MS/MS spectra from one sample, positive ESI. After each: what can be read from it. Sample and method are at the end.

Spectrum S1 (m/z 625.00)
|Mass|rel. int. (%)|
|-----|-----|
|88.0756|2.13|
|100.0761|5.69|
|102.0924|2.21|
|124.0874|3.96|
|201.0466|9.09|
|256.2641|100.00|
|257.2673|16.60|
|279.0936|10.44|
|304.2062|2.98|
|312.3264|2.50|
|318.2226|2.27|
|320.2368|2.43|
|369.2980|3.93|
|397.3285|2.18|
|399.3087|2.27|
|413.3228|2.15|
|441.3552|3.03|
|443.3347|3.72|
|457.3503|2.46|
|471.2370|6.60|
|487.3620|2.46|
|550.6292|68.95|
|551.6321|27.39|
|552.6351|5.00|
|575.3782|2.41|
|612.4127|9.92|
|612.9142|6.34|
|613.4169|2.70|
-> Reads as siloxane background ion. A better scan would help confirm this. Observed at 12.5 min.

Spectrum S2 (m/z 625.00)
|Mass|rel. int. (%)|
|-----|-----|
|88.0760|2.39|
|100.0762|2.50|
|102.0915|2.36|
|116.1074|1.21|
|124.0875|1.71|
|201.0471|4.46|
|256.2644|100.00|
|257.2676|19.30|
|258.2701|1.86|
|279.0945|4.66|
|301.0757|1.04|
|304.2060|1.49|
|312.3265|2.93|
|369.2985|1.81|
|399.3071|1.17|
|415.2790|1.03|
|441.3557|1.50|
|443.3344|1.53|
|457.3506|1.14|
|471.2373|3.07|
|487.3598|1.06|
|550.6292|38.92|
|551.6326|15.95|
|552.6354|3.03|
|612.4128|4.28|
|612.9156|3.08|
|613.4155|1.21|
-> Reads as siloxane background ion. A better scan would help confirm this. Observed at 12.5 min.

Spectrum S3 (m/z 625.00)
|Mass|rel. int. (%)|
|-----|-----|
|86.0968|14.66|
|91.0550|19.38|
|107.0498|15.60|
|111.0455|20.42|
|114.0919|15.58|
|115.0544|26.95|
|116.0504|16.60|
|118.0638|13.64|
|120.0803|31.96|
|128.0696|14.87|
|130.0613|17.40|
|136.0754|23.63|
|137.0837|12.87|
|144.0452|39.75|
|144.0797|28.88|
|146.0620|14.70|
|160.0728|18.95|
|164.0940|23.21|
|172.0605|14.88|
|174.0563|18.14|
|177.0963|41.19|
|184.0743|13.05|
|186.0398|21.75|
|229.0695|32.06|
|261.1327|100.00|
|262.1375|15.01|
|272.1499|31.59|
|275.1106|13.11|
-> Reads as inorganic or metal-containing ion. A better scan would help confirm this. Observed at 2.7 min.

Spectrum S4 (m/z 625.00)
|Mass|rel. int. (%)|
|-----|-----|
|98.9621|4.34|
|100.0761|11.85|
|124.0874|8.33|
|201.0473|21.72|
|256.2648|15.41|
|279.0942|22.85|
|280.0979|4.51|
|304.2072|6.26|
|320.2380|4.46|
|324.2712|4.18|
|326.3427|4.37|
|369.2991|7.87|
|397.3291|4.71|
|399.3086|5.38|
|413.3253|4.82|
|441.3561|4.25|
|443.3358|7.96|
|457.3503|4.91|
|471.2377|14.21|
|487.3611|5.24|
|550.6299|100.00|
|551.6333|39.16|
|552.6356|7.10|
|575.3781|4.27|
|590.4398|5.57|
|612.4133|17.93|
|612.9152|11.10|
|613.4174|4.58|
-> Reads as siloxane background ion. A better scan would help confirm this. Observed at 12.5 min.

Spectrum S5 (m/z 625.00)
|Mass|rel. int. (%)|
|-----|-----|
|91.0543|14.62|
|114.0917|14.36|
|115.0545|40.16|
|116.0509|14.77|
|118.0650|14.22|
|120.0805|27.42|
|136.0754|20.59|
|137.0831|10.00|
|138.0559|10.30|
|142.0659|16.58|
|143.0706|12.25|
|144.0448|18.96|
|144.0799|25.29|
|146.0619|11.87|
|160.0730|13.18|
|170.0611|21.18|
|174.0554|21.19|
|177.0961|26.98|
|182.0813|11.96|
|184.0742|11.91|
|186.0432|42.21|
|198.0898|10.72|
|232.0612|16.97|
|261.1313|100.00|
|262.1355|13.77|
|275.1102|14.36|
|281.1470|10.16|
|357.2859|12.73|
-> Reads as inorganic or metal-containing ion. A better scan would help confirm this. Observed at 2.8 min.

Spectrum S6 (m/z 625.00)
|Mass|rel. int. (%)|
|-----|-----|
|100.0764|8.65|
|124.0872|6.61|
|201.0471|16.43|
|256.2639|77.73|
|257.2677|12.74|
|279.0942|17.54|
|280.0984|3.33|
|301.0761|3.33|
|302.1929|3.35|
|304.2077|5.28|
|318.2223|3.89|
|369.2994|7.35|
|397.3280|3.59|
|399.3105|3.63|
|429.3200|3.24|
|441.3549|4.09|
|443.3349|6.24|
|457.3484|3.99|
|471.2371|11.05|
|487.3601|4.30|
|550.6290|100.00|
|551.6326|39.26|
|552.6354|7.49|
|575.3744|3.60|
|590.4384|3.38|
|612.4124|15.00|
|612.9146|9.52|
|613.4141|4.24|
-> Reads as siloxane background ion. A better scan would help confirm this. Observed at 12.5 min.

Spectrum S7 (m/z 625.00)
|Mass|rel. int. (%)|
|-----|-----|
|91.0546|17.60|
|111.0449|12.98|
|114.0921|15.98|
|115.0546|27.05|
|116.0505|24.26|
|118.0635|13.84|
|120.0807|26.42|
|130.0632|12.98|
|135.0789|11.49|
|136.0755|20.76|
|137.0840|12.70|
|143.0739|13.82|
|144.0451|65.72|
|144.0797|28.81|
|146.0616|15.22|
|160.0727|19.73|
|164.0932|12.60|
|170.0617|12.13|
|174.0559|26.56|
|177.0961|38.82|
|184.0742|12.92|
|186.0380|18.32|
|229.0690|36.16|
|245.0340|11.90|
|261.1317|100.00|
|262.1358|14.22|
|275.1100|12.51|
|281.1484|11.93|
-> Reads as inorganic or metal-containing ion. A better scan would help confirm this. Observed at 2.7 min.

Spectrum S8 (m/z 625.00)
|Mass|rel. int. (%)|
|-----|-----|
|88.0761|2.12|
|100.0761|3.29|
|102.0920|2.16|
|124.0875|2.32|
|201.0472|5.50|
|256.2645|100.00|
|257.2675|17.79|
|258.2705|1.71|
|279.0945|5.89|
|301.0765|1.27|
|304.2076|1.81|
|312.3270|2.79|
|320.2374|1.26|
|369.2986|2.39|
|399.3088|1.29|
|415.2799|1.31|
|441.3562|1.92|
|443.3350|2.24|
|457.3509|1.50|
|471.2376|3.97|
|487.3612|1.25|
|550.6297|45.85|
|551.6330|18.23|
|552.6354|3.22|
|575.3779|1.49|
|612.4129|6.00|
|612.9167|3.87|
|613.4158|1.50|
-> Reads as siloxane background ion. A better scan would help confirm this. Observed at 12.5 min.

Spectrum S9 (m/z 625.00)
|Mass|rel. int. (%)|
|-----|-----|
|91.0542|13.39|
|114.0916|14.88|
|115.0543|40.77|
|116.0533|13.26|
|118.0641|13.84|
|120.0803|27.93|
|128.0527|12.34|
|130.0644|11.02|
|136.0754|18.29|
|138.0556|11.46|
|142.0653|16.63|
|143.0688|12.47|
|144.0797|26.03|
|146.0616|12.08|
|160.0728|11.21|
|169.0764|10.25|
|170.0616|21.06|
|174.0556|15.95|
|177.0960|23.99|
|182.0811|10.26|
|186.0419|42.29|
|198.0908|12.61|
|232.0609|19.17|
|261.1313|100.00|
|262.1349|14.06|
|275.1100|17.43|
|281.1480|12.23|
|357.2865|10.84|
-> Reads as inorganic or metal-containing ion. A better scan would help confirm this. Observed at 2.8 min.

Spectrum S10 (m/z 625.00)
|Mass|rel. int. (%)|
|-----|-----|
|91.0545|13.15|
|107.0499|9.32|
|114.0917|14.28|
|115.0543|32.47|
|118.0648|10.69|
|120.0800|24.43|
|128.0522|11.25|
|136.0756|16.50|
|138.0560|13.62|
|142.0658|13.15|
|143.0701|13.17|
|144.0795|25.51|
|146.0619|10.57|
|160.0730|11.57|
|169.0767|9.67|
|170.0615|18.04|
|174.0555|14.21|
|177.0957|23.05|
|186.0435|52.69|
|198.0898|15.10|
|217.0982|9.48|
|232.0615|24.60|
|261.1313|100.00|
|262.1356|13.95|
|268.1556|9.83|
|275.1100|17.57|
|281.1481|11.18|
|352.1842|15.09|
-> Reads as inorganic or metal-containing ion. A better scan would help confirm this. Observed at 2.8 min.

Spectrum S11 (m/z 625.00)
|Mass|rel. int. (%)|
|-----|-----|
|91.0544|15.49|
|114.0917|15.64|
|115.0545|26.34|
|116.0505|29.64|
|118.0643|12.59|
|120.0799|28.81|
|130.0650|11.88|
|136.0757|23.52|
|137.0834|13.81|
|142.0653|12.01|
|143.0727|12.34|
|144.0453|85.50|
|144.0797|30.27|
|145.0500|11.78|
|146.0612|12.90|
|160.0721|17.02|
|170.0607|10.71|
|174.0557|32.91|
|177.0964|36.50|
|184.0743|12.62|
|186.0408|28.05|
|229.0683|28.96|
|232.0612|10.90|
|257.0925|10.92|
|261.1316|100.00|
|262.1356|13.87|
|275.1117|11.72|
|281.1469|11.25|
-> Reads as inorganic or metal-containing ion. A better scan would help confirm this. Observed at 2.8 min.

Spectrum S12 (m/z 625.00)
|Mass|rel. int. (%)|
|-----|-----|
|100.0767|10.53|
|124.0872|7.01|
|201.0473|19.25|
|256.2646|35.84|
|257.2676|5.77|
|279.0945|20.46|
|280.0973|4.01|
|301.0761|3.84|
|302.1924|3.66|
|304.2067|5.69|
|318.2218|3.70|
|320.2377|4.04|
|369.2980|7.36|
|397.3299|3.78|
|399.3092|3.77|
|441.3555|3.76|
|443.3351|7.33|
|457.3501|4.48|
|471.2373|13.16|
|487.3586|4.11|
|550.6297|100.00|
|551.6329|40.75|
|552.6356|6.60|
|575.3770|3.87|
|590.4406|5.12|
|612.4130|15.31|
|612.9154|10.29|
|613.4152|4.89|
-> Reads as siloxane background ion. A better scan would help confirm this. Observed at 12.5 min.

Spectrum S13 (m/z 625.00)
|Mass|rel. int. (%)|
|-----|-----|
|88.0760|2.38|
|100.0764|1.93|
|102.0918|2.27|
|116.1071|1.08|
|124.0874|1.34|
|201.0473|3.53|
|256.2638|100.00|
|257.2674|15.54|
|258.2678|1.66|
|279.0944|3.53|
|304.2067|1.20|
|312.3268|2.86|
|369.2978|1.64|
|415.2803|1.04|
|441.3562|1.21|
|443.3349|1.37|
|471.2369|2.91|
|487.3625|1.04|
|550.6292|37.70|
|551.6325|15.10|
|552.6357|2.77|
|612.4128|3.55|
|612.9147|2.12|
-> Reads as siloxane background ion. A better scan would help confirm this. Observed at 12.5 min.

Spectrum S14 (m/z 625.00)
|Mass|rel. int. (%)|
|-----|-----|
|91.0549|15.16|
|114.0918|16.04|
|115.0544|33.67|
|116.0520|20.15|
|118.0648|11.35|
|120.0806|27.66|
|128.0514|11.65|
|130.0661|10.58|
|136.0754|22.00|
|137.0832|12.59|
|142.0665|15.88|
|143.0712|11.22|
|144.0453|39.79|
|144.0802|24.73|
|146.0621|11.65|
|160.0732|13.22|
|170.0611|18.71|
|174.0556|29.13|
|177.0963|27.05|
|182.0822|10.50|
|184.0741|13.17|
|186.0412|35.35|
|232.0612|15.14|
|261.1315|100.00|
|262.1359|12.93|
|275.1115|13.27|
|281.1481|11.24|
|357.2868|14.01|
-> Reads as inorganic or metal-containing ion. A better scan would help confirm this. Observed at 2.8 min.

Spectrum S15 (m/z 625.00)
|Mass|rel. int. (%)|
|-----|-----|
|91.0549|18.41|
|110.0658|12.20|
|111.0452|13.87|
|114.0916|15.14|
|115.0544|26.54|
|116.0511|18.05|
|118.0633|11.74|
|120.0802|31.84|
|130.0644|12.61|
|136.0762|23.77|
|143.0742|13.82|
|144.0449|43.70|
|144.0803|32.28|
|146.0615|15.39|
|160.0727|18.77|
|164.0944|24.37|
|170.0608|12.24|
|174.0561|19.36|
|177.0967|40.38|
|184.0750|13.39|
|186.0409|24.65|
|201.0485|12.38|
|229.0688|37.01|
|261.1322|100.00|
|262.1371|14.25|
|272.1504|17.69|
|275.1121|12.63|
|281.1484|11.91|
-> Reads as inorganic or metal-containing ion. A better scan would help confirm this. Observed at 2.7 min.

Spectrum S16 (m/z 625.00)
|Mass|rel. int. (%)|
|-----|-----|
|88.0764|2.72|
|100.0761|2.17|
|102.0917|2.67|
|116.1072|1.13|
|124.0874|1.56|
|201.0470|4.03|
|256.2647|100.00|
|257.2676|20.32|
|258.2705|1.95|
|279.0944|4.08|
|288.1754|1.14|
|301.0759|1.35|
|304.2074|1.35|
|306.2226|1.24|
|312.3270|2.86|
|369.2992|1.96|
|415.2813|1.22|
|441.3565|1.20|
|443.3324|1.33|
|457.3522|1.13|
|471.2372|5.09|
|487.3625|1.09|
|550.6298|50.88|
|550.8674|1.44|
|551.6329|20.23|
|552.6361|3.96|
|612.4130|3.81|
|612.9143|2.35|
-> Reads as siloxane background ion. A better scan would help confirm this. Observed at 12.4 min.

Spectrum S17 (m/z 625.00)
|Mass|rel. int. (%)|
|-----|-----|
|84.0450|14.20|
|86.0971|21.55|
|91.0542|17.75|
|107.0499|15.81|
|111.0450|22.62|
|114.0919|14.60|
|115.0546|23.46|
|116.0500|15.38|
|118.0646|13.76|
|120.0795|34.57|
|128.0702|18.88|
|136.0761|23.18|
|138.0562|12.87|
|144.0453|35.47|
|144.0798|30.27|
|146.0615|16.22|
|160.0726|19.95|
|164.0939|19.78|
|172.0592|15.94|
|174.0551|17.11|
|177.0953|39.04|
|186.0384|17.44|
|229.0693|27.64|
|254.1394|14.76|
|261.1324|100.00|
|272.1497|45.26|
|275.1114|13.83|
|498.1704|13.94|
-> Reads as inorganic or metal-containing ion. A better scan would help confirm this. Observed at 2.7 min.

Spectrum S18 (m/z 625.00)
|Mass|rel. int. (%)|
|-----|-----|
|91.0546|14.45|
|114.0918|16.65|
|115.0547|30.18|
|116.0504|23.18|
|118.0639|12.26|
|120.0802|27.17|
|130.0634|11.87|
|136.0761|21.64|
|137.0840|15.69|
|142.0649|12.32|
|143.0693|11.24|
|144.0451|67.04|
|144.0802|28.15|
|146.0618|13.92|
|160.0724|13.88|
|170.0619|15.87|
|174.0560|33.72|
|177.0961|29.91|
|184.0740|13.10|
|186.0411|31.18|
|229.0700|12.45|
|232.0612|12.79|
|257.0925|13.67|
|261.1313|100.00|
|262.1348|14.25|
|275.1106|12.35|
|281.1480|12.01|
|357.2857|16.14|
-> Reads as inorganic or metal-containing ion. A better scan would help confirm this. Observed at 2.8 min.

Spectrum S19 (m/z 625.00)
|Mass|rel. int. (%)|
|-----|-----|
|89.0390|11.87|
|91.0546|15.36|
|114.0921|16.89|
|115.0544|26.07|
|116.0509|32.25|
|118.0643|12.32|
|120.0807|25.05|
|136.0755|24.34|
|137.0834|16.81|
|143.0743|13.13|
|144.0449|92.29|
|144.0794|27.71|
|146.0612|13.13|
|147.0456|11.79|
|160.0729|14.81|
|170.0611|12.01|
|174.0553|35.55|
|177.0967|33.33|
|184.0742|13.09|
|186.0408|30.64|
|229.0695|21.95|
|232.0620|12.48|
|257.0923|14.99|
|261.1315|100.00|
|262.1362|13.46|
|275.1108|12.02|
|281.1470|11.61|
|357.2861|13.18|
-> Reads as inorganic or metal-containing ion. A better scan would help confirm this. Observed at 2.8 min.

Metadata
Source given for the study: cover crops
Study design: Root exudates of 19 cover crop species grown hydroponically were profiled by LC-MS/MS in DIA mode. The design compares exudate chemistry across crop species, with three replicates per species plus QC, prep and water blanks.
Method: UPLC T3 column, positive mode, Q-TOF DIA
Setting: hydroponic
Material: root exudate
Data set: CoverCrop RootExudates LCMS/MS DIA
MassIVE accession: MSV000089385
